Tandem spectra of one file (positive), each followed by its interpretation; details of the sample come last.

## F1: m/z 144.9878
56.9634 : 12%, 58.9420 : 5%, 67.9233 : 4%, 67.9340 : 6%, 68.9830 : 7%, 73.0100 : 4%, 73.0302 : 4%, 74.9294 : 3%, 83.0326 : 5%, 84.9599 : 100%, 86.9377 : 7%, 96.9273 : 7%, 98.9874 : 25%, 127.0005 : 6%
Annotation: Reads as inorganic or metal-containing ion. tR 6.9 min.

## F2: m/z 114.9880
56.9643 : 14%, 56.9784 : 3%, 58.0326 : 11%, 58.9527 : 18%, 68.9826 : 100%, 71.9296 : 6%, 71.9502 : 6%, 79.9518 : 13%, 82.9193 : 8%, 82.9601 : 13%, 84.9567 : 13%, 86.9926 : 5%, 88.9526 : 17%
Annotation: Reads as inorganic or metal-containing ion. tR 6.9 min.

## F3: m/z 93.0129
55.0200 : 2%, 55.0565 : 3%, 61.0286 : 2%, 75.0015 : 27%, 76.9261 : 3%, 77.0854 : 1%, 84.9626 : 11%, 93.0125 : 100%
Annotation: Likely formula CH4N2OS ([M+H]+, ion CH5N2OS+). A better scan would help confirm this. tR 6.4 min.
Possible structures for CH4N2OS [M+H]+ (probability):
hydroxythiourea, NC(=S)NO: 9%
diazenyl-methyl-oxidosulfanium, C[S+]([O-])N=N: 6%
hydroxy (1E)-N-aminomethanimidothioate, NN=CSO: 3%
hydroxy carbamimidothioate, N=C(N)SO: 3%
not listed: 79%

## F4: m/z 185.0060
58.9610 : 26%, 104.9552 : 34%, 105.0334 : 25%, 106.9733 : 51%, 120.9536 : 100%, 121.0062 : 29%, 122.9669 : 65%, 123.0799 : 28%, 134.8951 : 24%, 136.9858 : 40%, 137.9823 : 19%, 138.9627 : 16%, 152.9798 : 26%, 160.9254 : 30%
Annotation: Reads as inorganic or metal-containing ion. A better scan would help confirm this. tR 7.1 min.

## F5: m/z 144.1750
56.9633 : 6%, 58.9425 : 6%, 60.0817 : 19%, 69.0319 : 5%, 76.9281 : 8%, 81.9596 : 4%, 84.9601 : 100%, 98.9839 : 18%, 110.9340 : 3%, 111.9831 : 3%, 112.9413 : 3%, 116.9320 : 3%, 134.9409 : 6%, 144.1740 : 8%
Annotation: Best ion formula, uncertain: C9H22N+. Much of the strong signal is not assigned to this ion. tR 6.7 min.

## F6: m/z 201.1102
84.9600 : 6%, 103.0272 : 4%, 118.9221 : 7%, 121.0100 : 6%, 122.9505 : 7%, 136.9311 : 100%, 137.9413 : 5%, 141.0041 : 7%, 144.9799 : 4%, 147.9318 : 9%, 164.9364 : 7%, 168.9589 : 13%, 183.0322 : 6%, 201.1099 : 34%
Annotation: Reads as inorganic or metal-containing ion. tR 6.5 min.

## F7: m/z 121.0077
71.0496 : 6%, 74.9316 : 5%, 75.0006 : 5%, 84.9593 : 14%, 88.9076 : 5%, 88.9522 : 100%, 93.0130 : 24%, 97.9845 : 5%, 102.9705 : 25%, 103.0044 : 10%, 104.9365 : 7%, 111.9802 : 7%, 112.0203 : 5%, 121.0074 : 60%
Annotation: Reads as inorganic or metal-containing ion. tR 7.0 min.

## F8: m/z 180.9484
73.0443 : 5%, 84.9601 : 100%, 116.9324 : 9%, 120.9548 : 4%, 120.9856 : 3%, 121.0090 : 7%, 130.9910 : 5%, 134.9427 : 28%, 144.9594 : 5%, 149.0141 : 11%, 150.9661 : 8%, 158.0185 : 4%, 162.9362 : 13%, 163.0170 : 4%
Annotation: Reads as inorganic or metal-containing ion. tR 6.3 min.

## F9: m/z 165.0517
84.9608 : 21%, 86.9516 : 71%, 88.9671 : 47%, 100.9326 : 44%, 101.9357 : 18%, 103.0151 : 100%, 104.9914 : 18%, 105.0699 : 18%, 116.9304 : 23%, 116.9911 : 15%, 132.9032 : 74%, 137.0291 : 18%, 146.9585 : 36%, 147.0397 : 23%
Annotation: Mass differences fit H2O to 147.0397. tR 6.7 min.

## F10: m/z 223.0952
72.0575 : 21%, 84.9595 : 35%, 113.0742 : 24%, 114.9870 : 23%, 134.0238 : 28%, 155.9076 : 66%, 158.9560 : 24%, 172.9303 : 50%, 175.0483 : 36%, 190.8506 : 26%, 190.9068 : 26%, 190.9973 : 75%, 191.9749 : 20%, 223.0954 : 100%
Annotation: Not annotated. tR 6.7 min.

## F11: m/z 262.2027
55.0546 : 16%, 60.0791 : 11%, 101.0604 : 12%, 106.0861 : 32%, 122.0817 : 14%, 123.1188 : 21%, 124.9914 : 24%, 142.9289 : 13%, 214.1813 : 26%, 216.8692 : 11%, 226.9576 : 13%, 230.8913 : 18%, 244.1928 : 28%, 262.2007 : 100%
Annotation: Likely formula C13H27NO4 ([M+H]+, ion C13H28NO4+). tR 6.6 min.

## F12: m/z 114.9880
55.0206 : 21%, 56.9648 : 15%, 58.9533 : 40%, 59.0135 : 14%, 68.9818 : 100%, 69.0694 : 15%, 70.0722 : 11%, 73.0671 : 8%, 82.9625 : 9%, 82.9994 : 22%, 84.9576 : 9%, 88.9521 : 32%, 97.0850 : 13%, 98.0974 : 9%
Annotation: Reads as inorganic or metal-containing ion. tR 6.4 min.

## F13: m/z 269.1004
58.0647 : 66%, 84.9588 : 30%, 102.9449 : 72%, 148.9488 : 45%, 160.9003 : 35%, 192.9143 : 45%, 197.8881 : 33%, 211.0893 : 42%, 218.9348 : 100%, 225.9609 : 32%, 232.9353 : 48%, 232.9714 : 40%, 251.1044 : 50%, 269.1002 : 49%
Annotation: Best ion formula, uncertain: C11H18NaO6+. A better scan would help confirm this. Much of the strong signal is not assigned to this ion. tR 6.2 min.

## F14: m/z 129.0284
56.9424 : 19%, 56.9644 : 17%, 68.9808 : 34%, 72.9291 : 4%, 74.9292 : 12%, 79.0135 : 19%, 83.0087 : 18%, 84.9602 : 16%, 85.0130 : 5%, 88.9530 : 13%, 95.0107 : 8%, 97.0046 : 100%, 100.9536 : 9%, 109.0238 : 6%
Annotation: Reads as inorganic or metal-containing ion. A better scan would help confirm this. tR 6.6 min.

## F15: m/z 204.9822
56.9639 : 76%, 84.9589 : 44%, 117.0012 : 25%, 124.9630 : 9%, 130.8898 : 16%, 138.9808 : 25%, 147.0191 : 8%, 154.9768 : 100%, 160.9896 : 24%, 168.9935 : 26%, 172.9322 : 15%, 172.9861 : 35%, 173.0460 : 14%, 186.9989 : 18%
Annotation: Reads as inorganic or metal-containing ion. tR 6.8 min.

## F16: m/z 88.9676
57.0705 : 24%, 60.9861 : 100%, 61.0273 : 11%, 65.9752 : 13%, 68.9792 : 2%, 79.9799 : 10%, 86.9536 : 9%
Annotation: Reads as inorganic or metal-containing ion. tR 6.6 min.

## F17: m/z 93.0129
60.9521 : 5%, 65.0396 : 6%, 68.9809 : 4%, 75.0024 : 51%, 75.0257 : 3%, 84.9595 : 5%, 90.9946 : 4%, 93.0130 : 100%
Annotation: Likely formula CH4N2OS ([M+H]+, ion CH5N2OS+). A better scan would help confirm this. tR 6.9 min.
Possible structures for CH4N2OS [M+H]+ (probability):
hydroxythiourea, NC(=S)NO: 9%
diazenyl-methyl-oxidosulfanium, C[S+]([O-])N=N: 6%
hydroxy (1E)-N-aminomethanimidothioate, NN=CSO: 3%
hydroxy carbamimidothioate, N=C(N)SO: 3%
not listed: 79%

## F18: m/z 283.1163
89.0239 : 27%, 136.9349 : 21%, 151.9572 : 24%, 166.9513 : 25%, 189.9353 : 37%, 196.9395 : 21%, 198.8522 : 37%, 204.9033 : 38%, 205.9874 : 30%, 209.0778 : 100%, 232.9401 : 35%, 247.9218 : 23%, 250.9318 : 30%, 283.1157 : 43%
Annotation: Best ion formula, uncertain: C12H20NaO6+. Much of the strong signal is not assigned to this ion. tR 7.0 min.

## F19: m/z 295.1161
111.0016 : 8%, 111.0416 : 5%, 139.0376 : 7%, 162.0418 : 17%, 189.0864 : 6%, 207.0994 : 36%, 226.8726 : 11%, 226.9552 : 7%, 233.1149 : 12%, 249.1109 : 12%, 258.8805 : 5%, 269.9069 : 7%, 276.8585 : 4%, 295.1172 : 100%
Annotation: Mass differences fit CH2O2 to 249.1109. Candidate ion formulas, none certain: C11H23N2O3S2+ (37% of fragment height). tR 7.0 min.

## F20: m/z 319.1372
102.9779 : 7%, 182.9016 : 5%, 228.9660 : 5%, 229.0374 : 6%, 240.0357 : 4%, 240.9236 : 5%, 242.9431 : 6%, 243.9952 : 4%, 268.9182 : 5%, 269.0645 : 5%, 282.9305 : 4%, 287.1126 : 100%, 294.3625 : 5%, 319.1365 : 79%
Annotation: Best ion formula, uncertain: C12H24NaO8+. A better scan would help confirm this. tR 6.9 min.
Fragment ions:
m/z 319.1365 C12H24NaO8+ precursor
m/z 287.1126 C11H20NaO7+ (CH4O lost)

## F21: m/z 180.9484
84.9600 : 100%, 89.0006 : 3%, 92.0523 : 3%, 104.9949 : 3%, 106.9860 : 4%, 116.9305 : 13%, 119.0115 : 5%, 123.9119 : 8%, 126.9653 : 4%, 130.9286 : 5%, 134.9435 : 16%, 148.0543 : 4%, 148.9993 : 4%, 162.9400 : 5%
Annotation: Reads as inorganic or metal-containing ion. tR 6.9 min.

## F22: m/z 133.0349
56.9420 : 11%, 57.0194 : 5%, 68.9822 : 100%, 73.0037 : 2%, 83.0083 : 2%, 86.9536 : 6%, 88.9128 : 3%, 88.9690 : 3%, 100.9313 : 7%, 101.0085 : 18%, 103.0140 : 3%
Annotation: Probably not a sample metabolite as such: magnesium adduct ion, MgC3H9O4+. tR 6.3 min.

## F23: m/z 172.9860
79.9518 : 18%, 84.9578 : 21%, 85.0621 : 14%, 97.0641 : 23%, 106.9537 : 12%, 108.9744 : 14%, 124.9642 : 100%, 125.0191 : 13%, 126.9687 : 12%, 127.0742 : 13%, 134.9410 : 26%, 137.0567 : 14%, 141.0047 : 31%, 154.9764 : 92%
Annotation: Reads as inorganic or metal-containing ion. A better scan would help confirm this. tR 6.2 min.

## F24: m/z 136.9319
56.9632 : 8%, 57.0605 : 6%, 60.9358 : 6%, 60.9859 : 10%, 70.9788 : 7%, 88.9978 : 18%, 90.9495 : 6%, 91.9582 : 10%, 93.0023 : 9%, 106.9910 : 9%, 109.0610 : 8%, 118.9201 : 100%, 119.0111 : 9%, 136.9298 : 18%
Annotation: Reads as inorganic or metal-containing ion. tR 6.3 min.

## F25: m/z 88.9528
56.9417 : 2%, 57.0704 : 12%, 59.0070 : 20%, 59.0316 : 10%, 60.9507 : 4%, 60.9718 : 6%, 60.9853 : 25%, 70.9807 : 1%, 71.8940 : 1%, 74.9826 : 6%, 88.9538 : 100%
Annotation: Reads as inorganic or metal-containing ion. A better scan would help confirm this. tR 6.2 min.

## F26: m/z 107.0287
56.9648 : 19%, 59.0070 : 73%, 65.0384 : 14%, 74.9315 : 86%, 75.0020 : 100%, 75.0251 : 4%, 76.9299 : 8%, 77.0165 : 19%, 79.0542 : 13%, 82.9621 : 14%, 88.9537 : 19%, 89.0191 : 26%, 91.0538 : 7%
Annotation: Mass differences fit CH4O to 75.0020. tR 7.1 min.

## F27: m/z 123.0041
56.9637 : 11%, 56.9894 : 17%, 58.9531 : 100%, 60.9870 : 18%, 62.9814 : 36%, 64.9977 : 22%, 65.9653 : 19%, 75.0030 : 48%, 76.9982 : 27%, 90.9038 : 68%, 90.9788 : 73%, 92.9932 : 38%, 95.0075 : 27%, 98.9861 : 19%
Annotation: Mass differences fit CH2O to 92.9932, CH2O2 to 76.9982, C2H4O2 to 62.9814. tR 6.7 min.

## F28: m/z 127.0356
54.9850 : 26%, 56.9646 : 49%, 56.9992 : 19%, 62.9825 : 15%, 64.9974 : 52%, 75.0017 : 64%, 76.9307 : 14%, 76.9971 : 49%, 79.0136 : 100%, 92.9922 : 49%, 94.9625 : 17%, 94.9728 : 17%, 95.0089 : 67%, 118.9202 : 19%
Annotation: Probably not a sample metabolite as such: magnesium adduct ion, MgC3H7N2O2+. tR 6.3 min.

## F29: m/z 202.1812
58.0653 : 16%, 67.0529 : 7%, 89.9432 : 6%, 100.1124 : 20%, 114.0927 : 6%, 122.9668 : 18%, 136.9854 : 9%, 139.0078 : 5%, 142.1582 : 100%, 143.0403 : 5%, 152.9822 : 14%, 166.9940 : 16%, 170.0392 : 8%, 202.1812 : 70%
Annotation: The ion is C11H24NO2+. A better scan would help confirm this. tR 6.2 min.

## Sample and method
Source: Mus musculus
Acquired on: 6545 Q-TOF LC/MS
Preparation in this study: BALF extracted with chloroform-methanol-water (1:3:1); LC-MS/MS on Agilent 6545 Q-TOF, Poroshell 120 SB-C18 column (2.1 x 100 mm, 2.7 um), positive electrospray.
This injection: extract: chloroform-methanol-water (1:3:1); health: ARDS (acute respiratory distress syndrome); material: bronchoalveolar lavage fluid; treatment: sham; latitude and longitude as deposited: 40.00 N, 83.02 W
Project: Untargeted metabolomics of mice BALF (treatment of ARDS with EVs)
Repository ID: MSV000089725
